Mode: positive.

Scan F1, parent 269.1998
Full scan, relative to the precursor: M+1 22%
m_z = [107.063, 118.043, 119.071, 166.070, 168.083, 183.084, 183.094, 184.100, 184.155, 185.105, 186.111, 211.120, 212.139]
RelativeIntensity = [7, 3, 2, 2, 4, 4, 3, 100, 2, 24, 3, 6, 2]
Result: 6PPD, CC(C)CC(C)Nc1ccc(Nc2ccccc2)cc1; C18H24N2, [M+H]+. No standard was run. Likely class: Organonitrogen compounds. A better scan would help confirm this. Retention 34 s. Collision energy 20.
Candidates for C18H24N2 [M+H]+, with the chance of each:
  6PPD, CC(C)CC(C)Nc1ccc(Nc2ccccc2)cc1: 93%
  something else: 7%

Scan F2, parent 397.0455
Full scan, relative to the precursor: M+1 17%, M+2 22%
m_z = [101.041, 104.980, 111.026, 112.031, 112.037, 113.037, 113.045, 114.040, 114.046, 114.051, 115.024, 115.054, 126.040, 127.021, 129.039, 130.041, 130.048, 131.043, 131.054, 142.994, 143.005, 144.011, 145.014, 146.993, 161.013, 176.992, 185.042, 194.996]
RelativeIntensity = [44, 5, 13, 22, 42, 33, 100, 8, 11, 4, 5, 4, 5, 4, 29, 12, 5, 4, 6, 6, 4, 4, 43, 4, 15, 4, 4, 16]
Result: Formula candidates: C17H12F3N2O4S+ (score 0.12, explains 100%). Retention 28 s. Collision energy 20.

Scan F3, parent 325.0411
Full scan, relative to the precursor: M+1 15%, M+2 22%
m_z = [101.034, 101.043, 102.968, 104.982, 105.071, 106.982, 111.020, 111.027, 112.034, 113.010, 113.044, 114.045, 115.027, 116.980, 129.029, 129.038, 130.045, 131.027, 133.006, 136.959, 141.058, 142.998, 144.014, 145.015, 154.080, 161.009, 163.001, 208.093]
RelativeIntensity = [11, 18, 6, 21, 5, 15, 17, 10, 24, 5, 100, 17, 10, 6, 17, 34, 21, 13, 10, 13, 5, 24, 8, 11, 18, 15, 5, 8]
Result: Low-mass fragments fit 142.998 C5H3O5+, 101.034 C3H5N2O2+. Retention 31 s. Collision energy 20.

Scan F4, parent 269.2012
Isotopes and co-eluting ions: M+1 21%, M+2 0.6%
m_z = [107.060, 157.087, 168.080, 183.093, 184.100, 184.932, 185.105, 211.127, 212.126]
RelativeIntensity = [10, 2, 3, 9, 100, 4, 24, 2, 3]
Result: 6PPD, CC(C)CC(C)Nc1ccc(Nc2ccccc2)cc1; C18H24N2, [M+H]+. No standard was run. Likely class: Organonitrogen compounds. A better scan would help confirm this. Retention 35 s. Collision energy 20.
Peak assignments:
  107.060 C6H7N2+
Candidates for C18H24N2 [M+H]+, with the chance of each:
  6PPD, CC(C)CC(C)Nc1ccc(Nc2ccccc2)cc1: 93%
  something else: 7%

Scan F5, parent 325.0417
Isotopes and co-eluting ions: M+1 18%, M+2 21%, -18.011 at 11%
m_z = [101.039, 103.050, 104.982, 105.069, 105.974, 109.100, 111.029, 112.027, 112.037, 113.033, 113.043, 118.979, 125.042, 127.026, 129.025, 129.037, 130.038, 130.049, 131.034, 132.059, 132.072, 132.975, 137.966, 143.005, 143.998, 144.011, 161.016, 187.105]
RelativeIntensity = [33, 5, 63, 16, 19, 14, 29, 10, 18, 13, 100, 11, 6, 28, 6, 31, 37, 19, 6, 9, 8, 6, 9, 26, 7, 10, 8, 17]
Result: Low-mass fragments fit 101.039 C8H5+. Retention 32 s. Collision energy 20.

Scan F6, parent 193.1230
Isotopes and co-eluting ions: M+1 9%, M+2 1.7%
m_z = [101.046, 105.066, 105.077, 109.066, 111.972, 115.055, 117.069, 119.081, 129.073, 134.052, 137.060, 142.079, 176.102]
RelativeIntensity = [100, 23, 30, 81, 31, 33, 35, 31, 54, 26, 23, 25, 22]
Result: Ion formula probably C12H17O2+. A better scan would help confirm this. Much of the strong signal is not assigned to this ion. Retention 33 s. Collision energy 20.

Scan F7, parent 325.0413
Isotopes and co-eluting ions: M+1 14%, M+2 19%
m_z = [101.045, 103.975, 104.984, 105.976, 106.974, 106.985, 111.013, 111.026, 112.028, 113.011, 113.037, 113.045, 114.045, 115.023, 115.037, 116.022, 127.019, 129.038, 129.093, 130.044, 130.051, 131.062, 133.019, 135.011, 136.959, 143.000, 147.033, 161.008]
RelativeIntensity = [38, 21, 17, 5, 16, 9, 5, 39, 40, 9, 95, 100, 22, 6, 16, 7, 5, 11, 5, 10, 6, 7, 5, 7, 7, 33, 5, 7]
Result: Formula candidates: C12H13N4O3S2+ (score 0.44, explains 94%). Retention 29 s. Collision energy 20.

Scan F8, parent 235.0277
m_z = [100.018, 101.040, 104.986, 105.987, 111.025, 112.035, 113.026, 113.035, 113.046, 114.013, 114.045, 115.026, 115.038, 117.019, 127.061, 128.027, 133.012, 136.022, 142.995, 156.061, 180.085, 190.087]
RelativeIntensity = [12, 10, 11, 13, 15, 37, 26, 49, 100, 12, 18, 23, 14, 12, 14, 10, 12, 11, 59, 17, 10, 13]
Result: Ion formula probably C9H15OS3+. This spectrum alone may not be enough to confirm it. Much of the strong signal is not assigned to this ion. Retention 28 s. Collision energy 20.

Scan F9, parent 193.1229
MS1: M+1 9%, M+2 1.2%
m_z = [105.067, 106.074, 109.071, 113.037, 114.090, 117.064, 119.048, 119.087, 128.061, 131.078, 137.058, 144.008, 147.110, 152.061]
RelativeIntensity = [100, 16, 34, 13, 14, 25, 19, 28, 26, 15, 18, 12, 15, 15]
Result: Ion formula probably C12H17O2+. A better scan would help confirm this. Much of the strong signal is not assigned to this ion. Retention 34 s. Collision energy 20.

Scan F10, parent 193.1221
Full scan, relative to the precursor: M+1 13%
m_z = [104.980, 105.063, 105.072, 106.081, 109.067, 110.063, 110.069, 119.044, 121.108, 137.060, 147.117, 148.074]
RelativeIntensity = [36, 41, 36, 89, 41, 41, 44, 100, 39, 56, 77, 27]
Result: The ion is C12H17O2+. Much of the strong signal is not assigned to this ion. Retention 32 s. Collision energy 20.

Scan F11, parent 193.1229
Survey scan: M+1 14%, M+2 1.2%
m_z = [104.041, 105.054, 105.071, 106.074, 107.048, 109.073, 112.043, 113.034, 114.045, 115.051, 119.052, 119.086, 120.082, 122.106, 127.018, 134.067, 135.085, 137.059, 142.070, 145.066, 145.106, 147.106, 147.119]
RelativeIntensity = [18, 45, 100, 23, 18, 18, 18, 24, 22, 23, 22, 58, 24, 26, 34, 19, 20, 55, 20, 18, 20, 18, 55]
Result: Losses from the precursor: CH2O2 to 147.119. Low-mass fragments fit 119.086 C9H11+, 105.071 C8H9+. Retention 31 s. Collision energy 20.

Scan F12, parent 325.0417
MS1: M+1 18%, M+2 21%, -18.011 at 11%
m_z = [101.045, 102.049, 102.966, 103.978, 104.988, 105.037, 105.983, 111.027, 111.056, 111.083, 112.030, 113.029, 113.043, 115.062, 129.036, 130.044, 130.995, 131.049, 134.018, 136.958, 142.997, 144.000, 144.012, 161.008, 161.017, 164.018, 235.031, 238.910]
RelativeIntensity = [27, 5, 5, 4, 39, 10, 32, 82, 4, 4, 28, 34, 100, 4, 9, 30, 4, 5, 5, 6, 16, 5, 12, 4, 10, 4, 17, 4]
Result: Formula candidates: C12H13N4O3S2+ (score 0.63, explains 90%). If right, neutral C12H12N4O3S2, [M+H]+. Under C12H13N4O3S2+: assigned ions: 164.018 C8H6NOS+, 161.017 C8H5N2S+, 144.012 C5H6NO2S+, 130.044 C4H8N3S+, 113.043 C6H9S+, 111.056 C5H7N2O+, 111.027 C6H7S+, 105.037 C4H9OS+. Retention 32 s. Collision energy 20.

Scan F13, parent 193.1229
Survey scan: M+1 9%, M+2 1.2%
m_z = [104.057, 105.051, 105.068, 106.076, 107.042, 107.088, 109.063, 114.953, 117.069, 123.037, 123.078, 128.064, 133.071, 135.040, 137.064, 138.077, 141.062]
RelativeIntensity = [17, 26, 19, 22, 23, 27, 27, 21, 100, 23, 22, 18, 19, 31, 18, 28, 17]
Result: Ion formula probably C12H17O2+. A better scan would help confirm this. Much of the strong signal is not assigned to this ion. Retention 34 s. Collision energy 20.

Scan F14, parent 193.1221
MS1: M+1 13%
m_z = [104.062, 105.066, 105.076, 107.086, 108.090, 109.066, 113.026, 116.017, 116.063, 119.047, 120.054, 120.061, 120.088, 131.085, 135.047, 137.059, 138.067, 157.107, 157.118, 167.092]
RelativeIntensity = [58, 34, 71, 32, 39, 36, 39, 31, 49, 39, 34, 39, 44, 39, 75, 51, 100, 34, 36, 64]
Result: Ion formula probably C12H17O2+. Much of the strong signal is not assigned to this ion. Retention 32 s. Collision energy 20.

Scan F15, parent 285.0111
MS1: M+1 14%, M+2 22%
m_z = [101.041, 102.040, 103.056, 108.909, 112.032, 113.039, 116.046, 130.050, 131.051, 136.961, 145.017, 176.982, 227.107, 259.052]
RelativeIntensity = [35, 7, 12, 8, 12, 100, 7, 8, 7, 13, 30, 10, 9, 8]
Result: Low-mass fragments fit 130.050 C5H8NO3+. Retention 30 s. Collision energy 20.

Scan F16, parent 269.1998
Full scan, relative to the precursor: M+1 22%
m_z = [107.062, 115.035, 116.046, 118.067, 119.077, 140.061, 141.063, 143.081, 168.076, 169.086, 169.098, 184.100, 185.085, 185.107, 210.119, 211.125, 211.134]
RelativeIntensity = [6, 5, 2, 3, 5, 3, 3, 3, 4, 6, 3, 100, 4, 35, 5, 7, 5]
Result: 6PPD, CC(C)CC(C)Nc1ccc(Nc2ccccc2)cc1; C18H24N2, [M+H]+. No standard was run. Likely class: Organonitrogen compounds. A better scan would help confirm this. Retention 34 s. Collision energy 20.
Peak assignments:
  185.107 C12H13N2+ loss of C6H12
Candidates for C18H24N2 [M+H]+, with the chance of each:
  6PPD, CC(C)CC(C)Nc1ccc(Nc2ccccc2)cc1: 93%
  something else: 7%

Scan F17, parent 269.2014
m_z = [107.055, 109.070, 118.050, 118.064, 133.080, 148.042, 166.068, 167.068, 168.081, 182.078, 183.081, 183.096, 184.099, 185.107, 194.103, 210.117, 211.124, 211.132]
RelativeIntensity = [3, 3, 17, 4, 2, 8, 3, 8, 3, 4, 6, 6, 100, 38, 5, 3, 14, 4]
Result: 6PPD, CC(C)CC(C)Nc1ccc(Nc2ccccc2)cc1; C18H24N2, [M+H]+. No standard was run. Likely class: Organonitrogen compounds. A better scan would help confirm this. Retention 33 s. Collision energy 20.
Peak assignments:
  211.124 C14H15N2+ from *C(C)Nc1ccc(Nc2ccccc2)cc1
  185.107 C12H13N2+ loss of C6H12
Candidates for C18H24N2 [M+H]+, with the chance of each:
  6PPD, CC(C)CC(C)Nc1ccc(Nc2ccccc2)cc1: 93%
  something else: 7%

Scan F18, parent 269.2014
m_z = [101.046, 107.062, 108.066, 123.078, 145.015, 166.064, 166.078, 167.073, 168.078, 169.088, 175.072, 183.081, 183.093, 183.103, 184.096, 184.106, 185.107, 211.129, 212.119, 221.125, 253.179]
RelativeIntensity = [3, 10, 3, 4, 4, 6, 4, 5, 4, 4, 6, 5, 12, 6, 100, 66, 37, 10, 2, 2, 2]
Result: The ion is C18H25N2+. A better scan would help confirm this. Much of the strong signal is not assigned to this ion. Retention 33 s. Collision energy 20.

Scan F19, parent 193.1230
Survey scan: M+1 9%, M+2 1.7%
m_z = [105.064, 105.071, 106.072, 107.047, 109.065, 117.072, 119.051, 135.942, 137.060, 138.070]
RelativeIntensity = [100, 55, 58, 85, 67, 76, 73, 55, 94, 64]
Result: Ion formula probably C12H17O2+. Much of the strong signal is not assigned to this ion. Retention 33 s. Collision energy 20.

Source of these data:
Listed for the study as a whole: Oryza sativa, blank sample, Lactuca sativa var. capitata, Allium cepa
Instrument: Waters Xevo G2 Q-Tof
This injection: tissue: leaf, stem; cultivar: Aichiwase white; growth med: soil (promix and vermiculite)
Project: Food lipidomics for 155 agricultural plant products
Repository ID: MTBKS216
